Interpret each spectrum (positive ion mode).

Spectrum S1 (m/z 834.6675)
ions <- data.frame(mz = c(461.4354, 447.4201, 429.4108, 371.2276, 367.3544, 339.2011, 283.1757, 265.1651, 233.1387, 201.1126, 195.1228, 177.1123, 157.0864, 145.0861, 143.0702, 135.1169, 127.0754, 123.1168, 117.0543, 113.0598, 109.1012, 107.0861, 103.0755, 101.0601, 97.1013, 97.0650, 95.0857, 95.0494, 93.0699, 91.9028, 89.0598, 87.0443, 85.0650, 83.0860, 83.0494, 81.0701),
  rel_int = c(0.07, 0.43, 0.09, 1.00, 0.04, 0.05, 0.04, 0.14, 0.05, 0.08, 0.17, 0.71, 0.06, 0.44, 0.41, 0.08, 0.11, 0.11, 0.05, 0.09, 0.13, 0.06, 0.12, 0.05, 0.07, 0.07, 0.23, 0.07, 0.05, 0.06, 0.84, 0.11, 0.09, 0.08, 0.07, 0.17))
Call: Small ions: 157.0864 C8H13O3+, 145.0861 C7H13O3+, 143.0702 C7H11O3+, 135.1169 C10H15+, 127.0754 C7H11O2+, 123.1168 C9H15+, 113.0598 C6H9O2+, 109.1012 C8H13+, 107.0861 C8H11+, 103.0755 C5H11O2+, 97.1013 C7H13+, 97.0650 C6H9O+, 95.0857 C7H11+, 95.0494 C6H7O+, 93.0699 C7H9+, 89.0598 C4H9O2+, 87.0443 C4H7O2+, 85.0650 C5H9O+, 83.0860 C6H11+, 83.0494 C5H7O+, 81.0701 C6H9+. Retention 612 s.

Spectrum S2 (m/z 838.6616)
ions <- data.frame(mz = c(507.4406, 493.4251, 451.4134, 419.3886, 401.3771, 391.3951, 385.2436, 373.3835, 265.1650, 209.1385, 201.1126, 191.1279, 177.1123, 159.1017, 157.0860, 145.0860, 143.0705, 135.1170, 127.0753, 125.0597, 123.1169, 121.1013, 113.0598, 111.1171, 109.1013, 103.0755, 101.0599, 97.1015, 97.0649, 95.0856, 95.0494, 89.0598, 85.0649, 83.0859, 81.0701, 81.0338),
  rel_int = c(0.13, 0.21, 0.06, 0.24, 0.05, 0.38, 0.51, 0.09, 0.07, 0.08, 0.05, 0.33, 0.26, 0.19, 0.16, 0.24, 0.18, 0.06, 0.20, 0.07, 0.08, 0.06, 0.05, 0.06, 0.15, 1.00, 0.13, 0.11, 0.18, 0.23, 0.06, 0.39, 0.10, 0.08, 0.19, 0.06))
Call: Small ions: 159.1017 C8H15O3+, 157.0860 C8H13O3+, 145.0860 C7H13O3+, 143.0705 C7H11O3+, 135.1170 C10H15+, 127.0753 C7H11O2+, 125.0597 C7H9O2+, 123.1169 C9H15+, 121.1013 C9H13+, 113.0598 C6H9O2+, 111.1171 C8H15+, 109.1013 C8H13+, 103.0755 C5H11O2+, 101.0599 C5H9O2+, 97.1015 C7H13+, 97.0649 C6H9O+, 95.0856 C7H11+, 95.0494 C6H7O+, 89.0598 C4H9O2+, 85.0649 C5H9O+, 83.0859 C6H11+, 81.0701 C6H9+, 81.0338 C5H5O+. Retention 591 s.

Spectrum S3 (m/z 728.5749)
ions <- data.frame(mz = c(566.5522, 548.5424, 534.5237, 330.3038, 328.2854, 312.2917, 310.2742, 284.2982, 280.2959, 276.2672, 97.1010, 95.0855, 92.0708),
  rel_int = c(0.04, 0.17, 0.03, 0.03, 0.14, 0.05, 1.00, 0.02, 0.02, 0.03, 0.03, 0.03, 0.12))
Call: Ranked ion formulas (unconfirmed): C45H79NO4P+ (76% of fragment height). Small ions: 92.0708 C3H10NO2+. Retention 621 s.

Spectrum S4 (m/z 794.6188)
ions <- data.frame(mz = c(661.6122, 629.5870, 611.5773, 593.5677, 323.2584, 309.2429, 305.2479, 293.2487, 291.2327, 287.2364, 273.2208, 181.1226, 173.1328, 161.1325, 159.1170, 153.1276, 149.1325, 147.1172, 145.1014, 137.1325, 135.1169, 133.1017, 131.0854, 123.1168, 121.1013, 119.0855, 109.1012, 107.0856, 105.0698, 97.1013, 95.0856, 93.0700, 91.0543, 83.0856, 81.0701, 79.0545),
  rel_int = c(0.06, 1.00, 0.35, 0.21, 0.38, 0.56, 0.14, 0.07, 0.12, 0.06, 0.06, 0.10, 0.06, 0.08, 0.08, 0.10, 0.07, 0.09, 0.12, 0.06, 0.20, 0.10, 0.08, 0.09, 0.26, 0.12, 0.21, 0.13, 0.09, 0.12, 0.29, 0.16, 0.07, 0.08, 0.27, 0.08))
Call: Small ions: 173.1328 C13H17+, 161.1325 C12H17+, 159.1170 C12H15+, 153.1276 C10H17O+, 149.1325 C11H17+, 147.1172 C11H15+, 145.1014 C11H13+, 137.1325 C10H17+, 135.1169 C10H15+, 133.1017 C10H13+, 131.0854 C10H11+, 123.1168 C9H15+, 121.1013 C9H13+, 119.0855 C9H11+, 109.1012 C8H13+, 107.0856 C8H11+, 105.0698 C8H9+, 97.1013 C7H13+, 95.0856 C7H11+, 93.0700 C7H9+, 91.0543 C7H7+, 83.0856 C6H11+, 81.0701 C6H9+, 79.0545 C6H7+. Retention 601 s.

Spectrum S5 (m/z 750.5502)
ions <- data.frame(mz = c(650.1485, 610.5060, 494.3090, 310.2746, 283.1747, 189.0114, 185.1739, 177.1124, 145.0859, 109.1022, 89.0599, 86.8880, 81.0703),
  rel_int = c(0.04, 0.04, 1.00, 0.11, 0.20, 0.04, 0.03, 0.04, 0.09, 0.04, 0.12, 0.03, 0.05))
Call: Ranked ion formulas (unconfirmed): C41H77NNaO9+ (81% of fragment height). Small ions: 145.0859 C7H13O3+, 89.0599 C4H9O2+. Retention 622 s.

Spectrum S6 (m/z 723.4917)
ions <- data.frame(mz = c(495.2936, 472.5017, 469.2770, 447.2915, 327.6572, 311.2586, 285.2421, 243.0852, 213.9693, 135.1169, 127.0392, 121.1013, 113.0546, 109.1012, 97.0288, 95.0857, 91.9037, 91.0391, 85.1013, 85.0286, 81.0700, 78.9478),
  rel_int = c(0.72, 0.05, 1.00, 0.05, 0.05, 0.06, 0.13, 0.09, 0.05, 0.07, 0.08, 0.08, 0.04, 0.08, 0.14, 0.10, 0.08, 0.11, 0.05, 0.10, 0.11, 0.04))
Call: Small ions: 135.1169 C10H15+, 127.0392 C6H7O3+, 121.1013 C9H13+, 109.1012 C8H13+, 97.0288 C5H5O2+, 95.0857 C7H11+, 91.0391 C3H7O3+, 85.1013 C6H13+, 85.0286 C4H5O2+, 81.0700 C6H9+. Retention 628 s.

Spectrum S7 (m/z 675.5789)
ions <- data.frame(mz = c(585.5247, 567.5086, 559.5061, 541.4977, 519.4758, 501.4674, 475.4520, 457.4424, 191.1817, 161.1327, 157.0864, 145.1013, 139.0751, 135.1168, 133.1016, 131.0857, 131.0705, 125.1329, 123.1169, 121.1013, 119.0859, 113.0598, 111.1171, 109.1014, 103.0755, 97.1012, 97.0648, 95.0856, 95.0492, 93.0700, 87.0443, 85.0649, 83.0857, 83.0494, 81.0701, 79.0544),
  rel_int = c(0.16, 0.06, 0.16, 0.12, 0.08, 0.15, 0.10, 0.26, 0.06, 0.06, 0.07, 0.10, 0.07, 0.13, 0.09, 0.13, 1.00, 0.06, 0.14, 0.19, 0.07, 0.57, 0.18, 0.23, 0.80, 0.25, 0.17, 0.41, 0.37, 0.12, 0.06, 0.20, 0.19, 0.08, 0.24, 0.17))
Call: Ranked ion formulas (unconfirmed): C40H75N4O4+ (100% of fragment height). Small ions: 161.1327 C12H17+, 157.0864 C8H13O3+, 145.1013 C11H13+, 135.1168 C10H15+, 133.1016 C10H13+, 131.0857 C10H11+, 131.0705 C6H11O3+, 125.1329 C9H17+, 123.1169 C9H15+, 121.1013 C9H13+, 119.0859 C9H11+, 113.0598 C6H9O2+, 111.1171 C8H15+, 109.1014 C8H13+, 103.0755 C5H11O2+, 97.1012 C7H13+, 97.0648 C6H9O+, 95.0856 C7H11+, 95.0492 C6H7O+, 93.0700 C7H9+, 87.0443 C4H7O2+, 85.0649 C5H9O+, 83.0857 C6H11+, 83.0494 C5H7O+, 81.0701 C6H9+, 79.0544 C6H7+. Retention 606 s.

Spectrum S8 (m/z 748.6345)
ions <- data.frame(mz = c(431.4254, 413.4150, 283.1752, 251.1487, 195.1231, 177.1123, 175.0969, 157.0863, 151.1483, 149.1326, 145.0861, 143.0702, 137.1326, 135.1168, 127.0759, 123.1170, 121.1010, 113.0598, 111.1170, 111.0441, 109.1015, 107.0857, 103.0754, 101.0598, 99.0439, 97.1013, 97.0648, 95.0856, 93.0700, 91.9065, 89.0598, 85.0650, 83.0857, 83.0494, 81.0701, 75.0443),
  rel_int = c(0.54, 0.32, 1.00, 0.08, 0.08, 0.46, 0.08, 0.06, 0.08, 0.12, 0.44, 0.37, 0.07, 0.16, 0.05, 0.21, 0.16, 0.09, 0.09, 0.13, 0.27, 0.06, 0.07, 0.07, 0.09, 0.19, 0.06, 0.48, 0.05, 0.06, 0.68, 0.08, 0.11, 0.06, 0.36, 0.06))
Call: Small ions: 157.0863 C8H13O3+, 151.1483 C11H19+, 149.1326 C11H17+, 145.0861 C7H13O3+, 143.0702 C7H11O3+, 137.1326 C10H17+, 135.1168 C10H15+, 127.0759 C7H11O2+, 123.1170 C9H15+, 121.1010 C9H13+, 113.0598 C6H9O2+, 111.1170 C8H15+, 111.0441 C6H7O2+, 109.1015 C8H13+, 107.0857 C8H11+, 103.0754 C5H11O2+, 101.0598 C5H9O2+, 99.0439 C5H7O2+, 97.1013 C7H13+, 97.0648 C6H9O+, 95.0856 C7H11+, 93.0700 C7H9+, 89.0598 C4H9O2+, 85.0650 C5H9O+, 83.0857 C6H11+, 83.0494 C5H7O+, 81.0701 C6H9+, 75.0443 C3H7O2+. Retention 610 s.

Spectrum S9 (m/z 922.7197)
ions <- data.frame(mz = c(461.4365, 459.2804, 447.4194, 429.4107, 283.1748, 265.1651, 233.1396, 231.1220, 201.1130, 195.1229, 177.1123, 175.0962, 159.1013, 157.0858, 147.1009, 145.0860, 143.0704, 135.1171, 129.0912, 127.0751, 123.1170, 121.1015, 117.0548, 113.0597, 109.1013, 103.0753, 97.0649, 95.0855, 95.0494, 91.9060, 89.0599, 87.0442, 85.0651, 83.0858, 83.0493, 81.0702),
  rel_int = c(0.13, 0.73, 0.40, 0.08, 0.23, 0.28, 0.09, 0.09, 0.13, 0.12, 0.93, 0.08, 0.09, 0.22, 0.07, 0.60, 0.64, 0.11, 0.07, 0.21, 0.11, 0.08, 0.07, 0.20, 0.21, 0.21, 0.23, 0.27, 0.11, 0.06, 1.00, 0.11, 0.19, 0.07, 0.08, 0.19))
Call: Small ions: 157.0858 C8H13O3+, 145.0860 C7H13O3+, 143.0704 C7H11O3+, 135.1171 C10H15+, 129.0912 C7H13O2+, 123.1170 C9H15+, 121.1015 C9H13+, 117.0548 C5H9O3+, 113.0597 C6H9O2+, 109.1013 C8H13+, 103.0753 C5H11O2+, 97.0649 C6H9O+, 95.0855 C7H11+, 95.0494 C6H7O+, 89.0599 C4H9O2+, 87.0442 C4H7O2+, 85.0651 C5H9O+, 83.0858 C6H11+, 83.0493 C5H7O+, 81.0702 C6H9+. Retention 613 s.

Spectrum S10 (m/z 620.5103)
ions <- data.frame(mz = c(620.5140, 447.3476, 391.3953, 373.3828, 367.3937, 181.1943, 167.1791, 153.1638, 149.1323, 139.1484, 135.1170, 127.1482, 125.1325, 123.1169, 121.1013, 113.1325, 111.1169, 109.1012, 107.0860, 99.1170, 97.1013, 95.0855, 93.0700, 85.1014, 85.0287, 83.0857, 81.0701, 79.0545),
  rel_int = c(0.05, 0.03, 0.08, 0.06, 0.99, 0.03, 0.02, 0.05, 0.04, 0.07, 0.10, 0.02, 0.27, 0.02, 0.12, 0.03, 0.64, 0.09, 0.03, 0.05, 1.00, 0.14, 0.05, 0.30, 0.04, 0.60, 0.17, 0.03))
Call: Tentative composition C34H70NO8+. Retention 615 s.
Peak formulas, by exact mass: 81.0701 C6H9+; 83.0857 C6H11+; 85.1014 C6H13+; 93.0700 C7H9+; 95.0855 C7H11+; 97.1013 C7H13+; 99.1170 C7H15+; 109.1012 C8H13+; 111.1169 C8H15+; 121.1013 C9H13+; 125.1325 C9H17+; 135.1170 C10H15+; 139.1484 C10H19+; 149.1323 C11H17+; 153.1638 C11H21+; 367.3937 C25H51O+; 620.5140 C34H70NO8+ (precursor)

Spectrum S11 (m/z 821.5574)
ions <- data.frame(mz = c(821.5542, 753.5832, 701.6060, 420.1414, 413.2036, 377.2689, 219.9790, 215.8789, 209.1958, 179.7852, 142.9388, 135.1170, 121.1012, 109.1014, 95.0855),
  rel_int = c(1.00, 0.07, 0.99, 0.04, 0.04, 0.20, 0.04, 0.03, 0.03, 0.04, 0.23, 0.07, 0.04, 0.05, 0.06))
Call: Small ions: 135.1170 C10H15+, 109.1014 C8H13+, 95.0855 C7H11+. Retention 603 s.

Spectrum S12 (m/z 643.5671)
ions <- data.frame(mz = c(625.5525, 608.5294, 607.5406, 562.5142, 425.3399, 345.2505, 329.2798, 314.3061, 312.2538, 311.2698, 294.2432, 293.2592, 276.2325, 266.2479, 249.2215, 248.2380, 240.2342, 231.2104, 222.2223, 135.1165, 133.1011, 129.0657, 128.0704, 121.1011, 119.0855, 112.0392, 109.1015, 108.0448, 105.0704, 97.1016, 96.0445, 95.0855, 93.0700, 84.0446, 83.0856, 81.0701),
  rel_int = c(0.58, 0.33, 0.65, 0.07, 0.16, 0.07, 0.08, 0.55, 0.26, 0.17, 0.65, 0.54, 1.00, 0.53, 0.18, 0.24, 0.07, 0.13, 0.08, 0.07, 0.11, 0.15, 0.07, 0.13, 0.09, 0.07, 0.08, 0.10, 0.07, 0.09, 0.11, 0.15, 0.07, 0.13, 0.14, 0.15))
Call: Precursor loses H2O + NH3 to 608.5294. Small ions: 135.1165 C10H15+, 133.1011 C10H13+, 129.0657 C5H9N2O2+, 128.0704 C6H10NO2+, 121.1011 C9H13+, 119.0855 C9H11+, 112.0392 C5H6NO2+, 109.1015 C8H13+, 108.0448 C6H6NO+, 105.0704 C8H9+, 97.1016 C7H13+, 96.0445 C5H6NO+, 95.0855 C7H11+, 93.0700 C7H9+, 84.0446 C4H6NO+, 83.0856 C6H11+, 81.0701 C6H9+. Retention 620 s.

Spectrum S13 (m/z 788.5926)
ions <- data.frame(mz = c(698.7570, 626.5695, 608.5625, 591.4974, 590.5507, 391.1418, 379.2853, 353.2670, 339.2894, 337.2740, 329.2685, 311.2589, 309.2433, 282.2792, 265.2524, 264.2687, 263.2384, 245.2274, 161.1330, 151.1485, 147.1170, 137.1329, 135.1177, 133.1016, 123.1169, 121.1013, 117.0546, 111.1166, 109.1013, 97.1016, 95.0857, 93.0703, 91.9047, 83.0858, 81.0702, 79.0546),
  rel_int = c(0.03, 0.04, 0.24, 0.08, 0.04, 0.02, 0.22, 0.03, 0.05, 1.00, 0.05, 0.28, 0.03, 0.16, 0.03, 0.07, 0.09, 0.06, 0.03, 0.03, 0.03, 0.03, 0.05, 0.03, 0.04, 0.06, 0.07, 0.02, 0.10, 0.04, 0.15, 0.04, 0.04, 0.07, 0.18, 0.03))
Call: Small ions: 121.1013 C9H13+, 117.0546 C5H9O3+, 109.1013 C8H13+, 95.0857 C7H11+, 83.0858 C6H11+, 81.0702 C6H9+. Retention 619 s.

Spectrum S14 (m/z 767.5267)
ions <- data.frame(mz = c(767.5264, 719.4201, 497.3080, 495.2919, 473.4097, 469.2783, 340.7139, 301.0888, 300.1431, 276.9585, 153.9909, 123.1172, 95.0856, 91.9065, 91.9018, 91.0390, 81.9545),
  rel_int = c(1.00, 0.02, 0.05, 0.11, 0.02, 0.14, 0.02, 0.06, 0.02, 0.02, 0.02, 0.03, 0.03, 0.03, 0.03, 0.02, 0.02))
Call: Small ions: 123.1172 C9H15+, 95.0856 C7H11+, 91.0390 C3H7O3+. Retention 605 s.

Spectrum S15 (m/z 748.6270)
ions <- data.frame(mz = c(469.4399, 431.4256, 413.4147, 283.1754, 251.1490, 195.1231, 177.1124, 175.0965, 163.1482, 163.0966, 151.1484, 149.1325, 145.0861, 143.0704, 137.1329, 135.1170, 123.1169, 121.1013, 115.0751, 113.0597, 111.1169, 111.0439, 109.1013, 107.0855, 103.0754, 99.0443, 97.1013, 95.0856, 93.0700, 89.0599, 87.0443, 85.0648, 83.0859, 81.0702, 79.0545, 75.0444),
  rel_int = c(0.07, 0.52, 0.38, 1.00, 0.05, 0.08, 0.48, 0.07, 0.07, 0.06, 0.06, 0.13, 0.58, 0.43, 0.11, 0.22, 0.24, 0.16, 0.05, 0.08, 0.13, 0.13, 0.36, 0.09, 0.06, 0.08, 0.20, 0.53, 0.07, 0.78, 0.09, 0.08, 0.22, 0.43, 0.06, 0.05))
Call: Small ions: 163.1482 C12H19+, 163.0966 C7H15O4+, 151.1484 C11H19+, 149.1325 C11H17+, 145.0861 C7H13O3+, 143.0704 C7H11O3+, 137.1329 C10H17+, 135.1170 C10H15+, 123.1169 C9H15+, 121.1013 C9H13+, 115.0751 C6H11O2+, 113.0597 C6H9O2+, 111.1169 C8H15+, 111.0439 C6H7O2+, 109.1013 C8H13+, 107.0855 C8H11+, 103.0754 C5H11O2+, 99.0443 C5H7O2+, 97.1013 C7H13+, 95.0856 C7H11+, 93.0700 C7H9+, 89.0599 C4H9O2+, 87.0443 C4H7O2+, 85.0648 C5H9O+, 83.0859 C6H11+, 81.0702 C6H9+, 79.0545 C6H7+, 75.0444 C3H7O2+. Retention 609 s.

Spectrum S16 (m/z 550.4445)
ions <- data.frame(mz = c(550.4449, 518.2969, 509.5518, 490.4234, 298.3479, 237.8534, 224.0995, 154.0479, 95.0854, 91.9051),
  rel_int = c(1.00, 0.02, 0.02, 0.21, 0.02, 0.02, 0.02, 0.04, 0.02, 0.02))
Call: Precursor loses C2H4O2 to 490.4234. Small ions: 95.0854 C7H11+. Retention 613 s.

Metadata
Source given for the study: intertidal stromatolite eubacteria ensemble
MS platform: Q Exactive
Preparation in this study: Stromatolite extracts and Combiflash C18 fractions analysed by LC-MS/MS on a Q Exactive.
Setting: intertidal pool
Project: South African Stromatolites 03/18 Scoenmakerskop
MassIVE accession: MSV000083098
